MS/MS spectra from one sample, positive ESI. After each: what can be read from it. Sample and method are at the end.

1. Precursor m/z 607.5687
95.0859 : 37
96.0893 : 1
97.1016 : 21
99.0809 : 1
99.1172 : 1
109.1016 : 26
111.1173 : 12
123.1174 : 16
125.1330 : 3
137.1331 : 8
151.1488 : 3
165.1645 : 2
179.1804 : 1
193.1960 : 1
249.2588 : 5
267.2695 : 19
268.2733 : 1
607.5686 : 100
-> Assigned ions: 109.1016 C8H13+, 95.0859 C7H11+. Ion formula C39H75O4+; adduct and structure open. Class: Glycerolipids. (p = 1.00). Elutes at 1513 s.

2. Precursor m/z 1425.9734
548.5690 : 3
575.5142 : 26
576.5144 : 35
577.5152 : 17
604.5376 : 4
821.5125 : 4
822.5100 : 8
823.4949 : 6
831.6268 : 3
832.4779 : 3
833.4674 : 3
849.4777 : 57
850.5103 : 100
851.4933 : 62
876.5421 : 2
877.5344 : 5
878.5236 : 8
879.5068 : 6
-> Ion formula probably C77H142NaO17P2+. The selected precursor is its M+2 isotope peak. Elutes at 1505 s.

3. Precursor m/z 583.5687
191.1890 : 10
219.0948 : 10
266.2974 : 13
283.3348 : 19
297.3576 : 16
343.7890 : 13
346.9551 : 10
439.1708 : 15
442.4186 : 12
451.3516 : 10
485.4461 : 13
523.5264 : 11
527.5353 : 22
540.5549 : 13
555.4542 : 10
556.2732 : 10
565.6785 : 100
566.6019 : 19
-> Ion formula C37H75O4+; adduct and structure open. A better scan would help confirm this. Elutes at 1519 s.

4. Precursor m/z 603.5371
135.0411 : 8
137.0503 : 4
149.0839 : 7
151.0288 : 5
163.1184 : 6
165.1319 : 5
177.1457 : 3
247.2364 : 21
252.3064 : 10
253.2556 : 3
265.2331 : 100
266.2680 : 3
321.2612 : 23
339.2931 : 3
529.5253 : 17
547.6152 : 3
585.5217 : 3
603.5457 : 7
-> Ion formula C39H71O4+; adduct and structure open. A better scan would help confirm this. Some main peaks are unassigned, so the spectrum may be mixed. Elutes at 1551 s.

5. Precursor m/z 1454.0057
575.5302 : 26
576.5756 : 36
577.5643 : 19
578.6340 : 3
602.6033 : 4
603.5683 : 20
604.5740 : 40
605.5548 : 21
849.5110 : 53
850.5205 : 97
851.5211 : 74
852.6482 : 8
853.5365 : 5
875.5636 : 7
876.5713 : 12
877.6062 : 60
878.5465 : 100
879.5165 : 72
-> Ion formula probably C79H146NaO17P2+. The selected precursor is its M+2 isotope peak. Elutes at 1534 s.

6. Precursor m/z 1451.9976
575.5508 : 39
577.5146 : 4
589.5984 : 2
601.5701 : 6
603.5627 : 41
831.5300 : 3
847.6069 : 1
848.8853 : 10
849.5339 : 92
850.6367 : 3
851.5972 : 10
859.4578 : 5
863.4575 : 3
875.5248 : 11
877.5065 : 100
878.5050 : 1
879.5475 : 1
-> Ion formula probably C79H146NaO17P2+. A better scan would help confirm this. Some main peaks are unassigned, so the spectrum may be mixed. Elutes at 1539 s.

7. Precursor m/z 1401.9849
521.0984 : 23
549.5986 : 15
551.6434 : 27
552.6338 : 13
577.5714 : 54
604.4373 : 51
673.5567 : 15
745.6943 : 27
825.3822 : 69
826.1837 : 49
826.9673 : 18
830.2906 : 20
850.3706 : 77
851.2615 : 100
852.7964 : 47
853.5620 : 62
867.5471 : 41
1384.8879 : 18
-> Ion formula probably C77H143O17P2+. Another ion of the same compound would help confirm this. Some main peaks are unassigned, so the spectrum may be mixed. Elutes at 1504 s.

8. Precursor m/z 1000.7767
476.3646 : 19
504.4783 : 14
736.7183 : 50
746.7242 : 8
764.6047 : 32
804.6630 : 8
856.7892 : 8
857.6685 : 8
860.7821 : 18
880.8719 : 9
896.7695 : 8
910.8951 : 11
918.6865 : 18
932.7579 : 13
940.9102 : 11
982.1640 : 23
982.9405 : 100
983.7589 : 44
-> Ion formula probably C60H107NO8P+. A better scan would help confirm this. Elutes at 1499 s.

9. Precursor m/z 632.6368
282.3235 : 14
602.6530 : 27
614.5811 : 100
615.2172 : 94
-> Ion formula C42H82NO2+; adduct and structure open. A better scan would help confirm this. Some main peaks are unassigned, so the spectrum may be mixed. Elutes at 1527 s.

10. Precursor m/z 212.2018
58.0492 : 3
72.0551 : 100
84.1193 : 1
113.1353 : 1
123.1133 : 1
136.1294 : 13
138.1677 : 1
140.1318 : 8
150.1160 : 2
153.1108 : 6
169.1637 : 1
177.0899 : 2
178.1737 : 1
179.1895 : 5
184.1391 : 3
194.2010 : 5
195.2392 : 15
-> Ion formula probably C13H26NO+. Some main peaks are unassigned, so the spectrum may be mixed. Elutes at 1527 s.

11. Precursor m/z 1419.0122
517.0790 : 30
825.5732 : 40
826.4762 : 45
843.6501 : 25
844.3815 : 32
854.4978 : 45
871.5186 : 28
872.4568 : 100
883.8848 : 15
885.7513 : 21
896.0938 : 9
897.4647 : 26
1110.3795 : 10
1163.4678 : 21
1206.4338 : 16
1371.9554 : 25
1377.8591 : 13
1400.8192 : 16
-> Ion formula probably C77H146NO17P2+. Some main peaks are unassigned, so the spectrum may be mixed. Elutes at 1503 s.

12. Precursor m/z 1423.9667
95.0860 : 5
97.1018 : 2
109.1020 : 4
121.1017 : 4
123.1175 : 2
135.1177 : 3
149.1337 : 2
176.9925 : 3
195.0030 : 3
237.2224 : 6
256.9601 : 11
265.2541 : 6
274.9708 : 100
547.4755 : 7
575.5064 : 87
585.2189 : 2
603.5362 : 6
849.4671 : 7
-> A weak lead: CL 68:4, C77H142O17P2, [M+Na]+. (p = 0.53). Elutes at 1504 s.

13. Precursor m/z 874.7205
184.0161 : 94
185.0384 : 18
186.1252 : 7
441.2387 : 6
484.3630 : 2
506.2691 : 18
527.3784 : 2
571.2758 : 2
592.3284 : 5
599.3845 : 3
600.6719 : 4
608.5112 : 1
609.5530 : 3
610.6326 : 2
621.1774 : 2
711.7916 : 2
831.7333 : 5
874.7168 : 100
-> Likely the lipid PC 42:1 (C50H98NO8P, [M+H]+). The selected precursor is its M+2 isotope peak. (p = 0.78). Elutes at 1515 s.

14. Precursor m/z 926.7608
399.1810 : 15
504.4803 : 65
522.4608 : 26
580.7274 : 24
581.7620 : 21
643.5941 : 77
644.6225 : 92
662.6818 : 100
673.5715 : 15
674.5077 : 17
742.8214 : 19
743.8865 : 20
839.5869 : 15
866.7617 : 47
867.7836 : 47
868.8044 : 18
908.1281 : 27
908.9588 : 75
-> A weak lead: PC 46:2, C54H104NO8P, [M+H]+. Another ion of the same compound would help confirm this. (p = 0.79). Elutes at 1552 s.

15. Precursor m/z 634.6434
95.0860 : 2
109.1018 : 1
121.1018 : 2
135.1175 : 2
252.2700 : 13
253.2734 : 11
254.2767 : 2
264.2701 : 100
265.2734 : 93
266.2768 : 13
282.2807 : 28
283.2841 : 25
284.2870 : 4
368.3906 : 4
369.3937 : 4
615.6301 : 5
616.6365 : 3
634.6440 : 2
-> Likely inorganic or metal-containing ion. A better scan would help confirm this. (p = 0.78). Elutes at 1529 s.

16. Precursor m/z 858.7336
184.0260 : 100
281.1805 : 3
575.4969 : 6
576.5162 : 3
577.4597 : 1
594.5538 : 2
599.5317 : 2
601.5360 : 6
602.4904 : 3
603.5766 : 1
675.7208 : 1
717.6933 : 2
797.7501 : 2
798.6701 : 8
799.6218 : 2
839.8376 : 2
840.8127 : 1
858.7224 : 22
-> Ion formula probably C50H101NO7P+. A better scan would help confirm this. Some main peaks are unassigned, so the spectrum may be mixed. Elutes at 1548 s.

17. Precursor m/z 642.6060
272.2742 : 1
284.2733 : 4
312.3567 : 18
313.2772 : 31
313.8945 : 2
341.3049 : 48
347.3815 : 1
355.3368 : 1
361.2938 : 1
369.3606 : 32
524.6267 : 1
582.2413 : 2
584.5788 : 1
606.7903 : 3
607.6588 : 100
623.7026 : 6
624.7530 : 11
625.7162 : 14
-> Ion formula probably C39H80NO5+. Elutes at 1515 s.

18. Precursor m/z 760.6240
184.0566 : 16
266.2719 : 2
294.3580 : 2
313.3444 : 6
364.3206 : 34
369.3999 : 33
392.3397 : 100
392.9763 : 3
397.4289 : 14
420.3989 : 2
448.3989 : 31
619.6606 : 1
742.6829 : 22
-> Ion formula C43H87NO7P+; adduct and structure open. A better scan would help confirm this. Elutes at 1500 s.

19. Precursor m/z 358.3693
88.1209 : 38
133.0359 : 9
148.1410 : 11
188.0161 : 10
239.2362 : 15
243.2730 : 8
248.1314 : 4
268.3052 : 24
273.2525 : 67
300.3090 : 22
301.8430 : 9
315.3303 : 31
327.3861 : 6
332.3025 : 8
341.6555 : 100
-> Ion formula probably C22H48NO2+. Some main peaks are unassigned, so the spectrum may be mixed. Elutes at 1523 s.

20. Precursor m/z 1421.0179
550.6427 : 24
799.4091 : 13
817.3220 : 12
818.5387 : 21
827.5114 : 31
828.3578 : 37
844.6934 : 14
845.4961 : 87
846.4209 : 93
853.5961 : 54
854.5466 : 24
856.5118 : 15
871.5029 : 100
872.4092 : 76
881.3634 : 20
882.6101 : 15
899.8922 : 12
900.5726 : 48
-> Ion formula probably C77H146NO17P2+. The selected precursor is its M+2 isotope peak. Elutes at 1505 s.

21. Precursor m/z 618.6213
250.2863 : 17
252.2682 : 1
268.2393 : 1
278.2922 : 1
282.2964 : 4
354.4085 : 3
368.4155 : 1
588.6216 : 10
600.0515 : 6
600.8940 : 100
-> Ion formula probably C41H80NO2+. A better scan would help confirm this. Some main peaks are unassigned, so the spectrum may be mixed. Elutes at 1506 s.

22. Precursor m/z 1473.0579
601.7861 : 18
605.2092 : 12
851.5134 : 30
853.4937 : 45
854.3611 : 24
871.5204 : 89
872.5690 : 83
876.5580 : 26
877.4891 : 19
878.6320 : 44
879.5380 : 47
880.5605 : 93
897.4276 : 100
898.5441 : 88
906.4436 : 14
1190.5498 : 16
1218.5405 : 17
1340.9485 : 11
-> Ion formula probably C81H152NO17P2+. Some main peaks are unassigned, so the spectrum may be mixed. Elutes at 1534 s.

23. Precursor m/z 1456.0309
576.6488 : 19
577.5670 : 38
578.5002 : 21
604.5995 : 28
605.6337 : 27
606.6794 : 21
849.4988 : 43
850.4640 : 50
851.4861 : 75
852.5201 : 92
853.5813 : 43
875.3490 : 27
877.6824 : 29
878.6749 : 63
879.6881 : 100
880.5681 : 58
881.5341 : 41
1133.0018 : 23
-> Ion formula probably C81H149O17P2+. Another ion of the same compound would help confirm this. Some main peaks are unassigned, so the spectrum may be mixed. Elutes at 1536 s.

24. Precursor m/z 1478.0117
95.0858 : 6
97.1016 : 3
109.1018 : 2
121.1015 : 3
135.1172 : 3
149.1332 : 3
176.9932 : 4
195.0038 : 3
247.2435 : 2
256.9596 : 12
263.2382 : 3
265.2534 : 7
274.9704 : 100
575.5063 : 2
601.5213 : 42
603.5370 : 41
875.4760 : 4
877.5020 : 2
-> Fragments: 274.9704 C3H10NaO9P2+, 265.2534 C18H33O+, 256.9596 C3H8NaO8P2+. A weak lead: CL 72:5, C81H148O17P2, [M+Na]+. (p = 0.58). Elutes at 1535 s.

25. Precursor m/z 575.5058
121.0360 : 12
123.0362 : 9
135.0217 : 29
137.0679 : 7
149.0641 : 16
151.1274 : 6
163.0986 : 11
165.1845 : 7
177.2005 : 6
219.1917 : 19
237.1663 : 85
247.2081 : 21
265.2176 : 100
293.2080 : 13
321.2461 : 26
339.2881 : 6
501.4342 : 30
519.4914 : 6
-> Peaks explained: 501.4342 C33H57O3+, 265.2176 C17H29O2+. Ion formula probably C37H67O4+. Some main peaks are unassigned, so the spectrum may be mixed. Elutes at 1522 s.

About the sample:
Organism or sample type: Homo sapiens
Instrument: LTQ Orbitrap Velos
Study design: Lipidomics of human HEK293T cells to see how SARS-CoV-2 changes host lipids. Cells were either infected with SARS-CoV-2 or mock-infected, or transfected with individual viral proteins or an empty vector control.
Strain: HEK293T
Material: cells
Time: 48 h
Study: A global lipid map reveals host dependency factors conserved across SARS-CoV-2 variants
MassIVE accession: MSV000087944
